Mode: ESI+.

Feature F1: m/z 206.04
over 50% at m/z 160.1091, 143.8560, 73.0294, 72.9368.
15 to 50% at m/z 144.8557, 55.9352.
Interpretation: Reads as inorganic or metal-containing ion. (p = 0.80). It comes off at 1177 s.

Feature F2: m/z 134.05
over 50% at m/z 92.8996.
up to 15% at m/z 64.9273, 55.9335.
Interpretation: Reads as inorganic or metal-containing ion. (p = 0.80). It comes off at 1177 s.

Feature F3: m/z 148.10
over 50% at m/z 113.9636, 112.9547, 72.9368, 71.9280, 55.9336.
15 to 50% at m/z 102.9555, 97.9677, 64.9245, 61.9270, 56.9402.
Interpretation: Reads as inorganic or metal-containing ion. (p = 0.80). It comes off at 1177 s.

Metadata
Acquired on: ABI Sciex 5600 TripleTOF
Study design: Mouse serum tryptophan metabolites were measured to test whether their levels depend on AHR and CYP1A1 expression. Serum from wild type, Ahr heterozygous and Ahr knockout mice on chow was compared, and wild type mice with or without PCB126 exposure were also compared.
Run type: standard
Sample: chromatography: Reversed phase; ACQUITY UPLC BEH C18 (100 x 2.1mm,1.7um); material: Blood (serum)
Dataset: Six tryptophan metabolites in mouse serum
